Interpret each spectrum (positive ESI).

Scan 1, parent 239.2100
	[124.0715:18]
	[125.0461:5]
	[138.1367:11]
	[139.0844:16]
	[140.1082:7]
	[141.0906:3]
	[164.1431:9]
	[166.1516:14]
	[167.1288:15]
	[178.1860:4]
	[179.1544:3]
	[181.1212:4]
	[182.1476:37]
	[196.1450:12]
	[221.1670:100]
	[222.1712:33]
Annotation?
The ion is C14H27N2O+. A better scan would help confirm this. Much of the strong signal is not assigned to this ion. Eluted at 24.8 min.

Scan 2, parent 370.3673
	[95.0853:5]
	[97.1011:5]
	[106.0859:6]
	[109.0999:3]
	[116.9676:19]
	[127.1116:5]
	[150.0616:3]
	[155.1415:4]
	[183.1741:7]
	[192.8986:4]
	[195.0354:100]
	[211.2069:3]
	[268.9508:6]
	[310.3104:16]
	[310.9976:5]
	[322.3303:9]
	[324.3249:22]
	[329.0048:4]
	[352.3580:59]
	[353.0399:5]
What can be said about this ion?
Tentative composition C23H48NO2+. A better scan would help confirm this. Eluted at 24.9 min.

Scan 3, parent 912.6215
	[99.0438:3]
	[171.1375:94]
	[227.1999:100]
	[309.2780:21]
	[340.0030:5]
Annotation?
Tentative composition C46H90NO16+. Eluted at 25.0 min.
Peak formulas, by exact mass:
171.1375 C10H19O2+
227.1999 C14H27O2+
309.2780 C20H37O2+

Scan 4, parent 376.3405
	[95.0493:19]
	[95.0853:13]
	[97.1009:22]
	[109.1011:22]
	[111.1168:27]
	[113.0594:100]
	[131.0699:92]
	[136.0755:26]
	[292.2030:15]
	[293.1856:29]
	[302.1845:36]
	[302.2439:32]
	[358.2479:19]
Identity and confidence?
Tentative composition C21H46NO4+. Eluted at 25.1 min.
Chance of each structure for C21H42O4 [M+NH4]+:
2-methyl-6-[(2R)-pentadecan-2-yl]oxyoxane-3,5-diol, CCCCCCCCCCCCCC(C)OC1OC(C)C(O)CC1O: 0.49
something else: 0.51
Peak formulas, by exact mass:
95.0493 C6H7O+
95.0853 C7H11+
97.1009 C7H13+
109.1011 C8H13+
111.1168 C8H15+
113.0594 C6H9O2+
131.0699 C6H11O3+

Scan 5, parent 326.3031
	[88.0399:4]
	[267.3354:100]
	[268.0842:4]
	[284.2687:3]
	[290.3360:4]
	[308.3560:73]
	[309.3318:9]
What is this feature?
Tentative composition C20H40NO2+. Much of the strong signal is not assigned to this ion. Eluted at 25.1 min.

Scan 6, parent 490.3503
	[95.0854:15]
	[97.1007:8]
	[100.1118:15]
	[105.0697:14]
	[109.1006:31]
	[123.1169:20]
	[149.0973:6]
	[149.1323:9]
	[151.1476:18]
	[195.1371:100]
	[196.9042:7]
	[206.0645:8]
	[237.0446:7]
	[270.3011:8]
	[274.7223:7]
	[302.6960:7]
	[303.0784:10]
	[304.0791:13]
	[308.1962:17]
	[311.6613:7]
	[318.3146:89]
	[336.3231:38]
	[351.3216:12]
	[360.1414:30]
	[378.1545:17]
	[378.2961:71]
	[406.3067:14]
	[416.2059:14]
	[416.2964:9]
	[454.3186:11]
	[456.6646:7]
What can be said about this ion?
Tentative composition C29H48NO5+. Eluted at 25.2 min.
Peak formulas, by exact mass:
95.0854 C7H11+
97.1007 C7H13+
100.1118 C6H14N+
105.0697 C8H9+
109.1006 C8H13+
123.1169 C9H15+
149.1323 C11H17+
151.1476 C11H19+
195.1371 C12H19O2+
308.1962 C18H28O4+•
318.3146 C22H40N+
406.3067 C25H42O4+•

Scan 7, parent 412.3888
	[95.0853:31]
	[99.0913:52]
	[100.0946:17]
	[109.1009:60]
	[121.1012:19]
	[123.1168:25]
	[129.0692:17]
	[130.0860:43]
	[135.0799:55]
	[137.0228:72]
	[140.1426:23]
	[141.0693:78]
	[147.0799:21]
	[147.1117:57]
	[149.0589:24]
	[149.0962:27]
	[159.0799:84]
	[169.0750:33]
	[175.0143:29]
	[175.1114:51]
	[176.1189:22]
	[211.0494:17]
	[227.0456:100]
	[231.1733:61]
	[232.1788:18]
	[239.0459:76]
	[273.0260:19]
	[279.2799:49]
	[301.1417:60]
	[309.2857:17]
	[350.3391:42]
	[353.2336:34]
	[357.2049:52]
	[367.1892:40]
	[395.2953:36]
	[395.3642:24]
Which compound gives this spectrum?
Mass differences fit NH3 to 395.3642. By mass alone: 149.0962 C10H13O+, 147.1117 C6H15N2O2+, 141.0693 C11H9+, 140.1426 C9H18N+, 130.0860 C6H12NO2+, 129.0692 C10H9+, 123.1168 C9H15+, 121.1012 C9H13+, 109.1009 C8H13+, 99.0913 C5H11N2+, 95.0853 C7H11+. Formula: undetermined. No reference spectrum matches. Eluted at 25.3 min.

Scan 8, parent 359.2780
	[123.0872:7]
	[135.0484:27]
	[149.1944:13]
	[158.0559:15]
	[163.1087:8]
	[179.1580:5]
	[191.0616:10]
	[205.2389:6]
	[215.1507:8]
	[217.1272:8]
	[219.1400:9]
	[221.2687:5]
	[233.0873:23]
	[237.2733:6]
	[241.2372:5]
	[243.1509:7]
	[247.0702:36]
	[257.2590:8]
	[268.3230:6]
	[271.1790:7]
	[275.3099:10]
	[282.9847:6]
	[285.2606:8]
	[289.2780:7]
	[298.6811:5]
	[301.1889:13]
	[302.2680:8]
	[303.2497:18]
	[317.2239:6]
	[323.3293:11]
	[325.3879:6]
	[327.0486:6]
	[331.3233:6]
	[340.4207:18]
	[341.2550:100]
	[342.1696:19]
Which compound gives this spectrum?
The ion is C20H39O5+. Another ion of the same compound would help confirm this. Much of the strong signal is not assigned to this ion. Eluted at 25.4 min.

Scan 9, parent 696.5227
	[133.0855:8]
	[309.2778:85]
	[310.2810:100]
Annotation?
The ion is C36H74NO11+. Much of the strong signal is not assigned to this ion. Eluted at 25.6 min.

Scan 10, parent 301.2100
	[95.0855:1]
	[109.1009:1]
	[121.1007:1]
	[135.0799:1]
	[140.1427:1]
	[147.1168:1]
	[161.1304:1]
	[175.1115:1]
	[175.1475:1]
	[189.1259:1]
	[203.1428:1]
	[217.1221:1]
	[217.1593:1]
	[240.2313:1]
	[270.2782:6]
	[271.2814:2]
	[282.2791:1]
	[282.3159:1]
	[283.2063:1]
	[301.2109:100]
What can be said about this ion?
Tentative composition C15H29N2O4+. The call may need more than this one scan. Eluted at 25.9 min.

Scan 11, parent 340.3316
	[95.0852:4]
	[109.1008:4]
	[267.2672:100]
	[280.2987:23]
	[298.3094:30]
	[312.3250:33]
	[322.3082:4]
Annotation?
Tentative formulas, best first: C20H42N3O+ 0.42. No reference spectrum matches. Eluted at 26.0 min.

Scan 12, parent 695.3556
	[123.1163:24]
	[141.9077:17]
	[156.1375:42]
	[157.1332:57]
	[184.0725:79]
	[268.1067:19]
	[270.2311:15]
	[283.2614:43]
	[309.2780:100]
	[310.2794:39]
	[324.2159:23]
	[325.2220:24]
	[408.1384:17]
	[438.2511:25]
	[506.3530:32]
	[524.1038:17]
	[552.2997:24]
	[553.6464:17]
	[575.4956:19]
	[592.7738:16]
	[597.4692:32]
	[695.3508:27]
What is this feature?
By mass alone: 157.1332 C8H17N2O+, 123.1163 C9H15+. Formula: undetermined. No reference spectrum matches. Eluted at 26.1 min.

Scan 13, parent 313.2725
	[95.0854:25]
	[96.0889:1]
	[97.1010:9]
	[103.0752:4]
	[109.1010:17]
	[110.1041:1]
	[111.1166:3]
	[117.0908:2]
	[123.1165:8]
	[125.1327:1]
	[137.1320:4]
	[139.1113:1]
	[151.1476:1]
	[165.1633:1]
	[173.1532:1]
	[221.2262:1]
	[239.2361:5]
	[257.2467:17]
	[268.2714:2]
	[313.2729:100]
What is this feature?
Likely the lipid MG 16:0 (C19H38O4, [M+H-H2O]+). Eluted at 26.1 min.
Peak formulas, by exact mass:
95.0854 C7H11+
97.1010 C7H13+
103.0752 C5H11O2+
109.1010 C8H13+
111.1166 C8H15+
117.0908 C6H13O2+
123.1165 C9H15+
137.1320 C10H17+
151.1476 C11H19+
239.2361 C16H31O+ loss of C3H6O2
257.2467 C16H33O2+ loss of C3H4O
313.2729 precursor

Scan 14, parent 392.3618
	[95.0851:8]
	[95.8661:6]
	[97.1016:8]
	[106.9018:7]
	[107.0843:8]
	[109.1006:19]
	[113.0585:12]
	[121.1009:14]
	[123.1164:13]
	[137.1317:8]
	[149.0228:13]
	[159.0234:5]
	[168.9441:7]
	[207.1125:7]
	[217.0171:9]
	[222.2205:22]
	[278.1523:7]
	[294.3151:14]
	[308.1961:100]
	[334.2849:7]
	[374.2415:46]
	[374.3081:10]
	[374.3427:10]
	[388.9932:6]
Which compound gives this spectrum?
By mass alone: 137.1317 C10H17+, 123.1164 C9H15+, 121.1009 C9H13+, 109.1006 C8H13+, 97.1016 C7H13+, 95.0851 C7H11+. Formula: undetermined. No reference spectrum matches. Eluted at 26.8 min.

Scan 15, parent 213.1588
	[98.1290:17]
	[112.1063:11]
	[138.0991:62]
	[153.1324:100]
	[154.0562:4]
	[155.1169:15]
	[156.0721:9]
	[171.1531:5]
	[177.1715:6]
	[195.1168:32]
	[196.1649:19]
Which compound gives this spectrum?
Tentative composition C11H21N2O2+. Much of the strong signal is not assigned to this ion. Eluted at 26.8 min.

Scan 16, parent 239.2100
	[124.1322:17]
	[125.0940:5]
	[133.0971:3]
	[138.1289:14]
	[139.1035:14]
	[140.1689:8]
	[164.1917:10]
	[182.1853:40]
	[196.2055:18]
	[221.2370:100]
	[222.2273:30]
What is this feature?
The ion is C14H27N2O+. A better scan would help confirm this. Much of the strong signal is not assigned to this ion. Eluted at 26.9 min.

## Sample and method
Organism or sample type: Homo sapiens
Mass spectrometer: LTQ Orbitrap Velos
Run details: treatment: icMERS-CoV infection; material: primary human airway epithelial cells; method: lipidomics LC-MS/MS positive mode, HSS T3 column, LTQ Orbitrap Velos; time: 24 h
Dataset: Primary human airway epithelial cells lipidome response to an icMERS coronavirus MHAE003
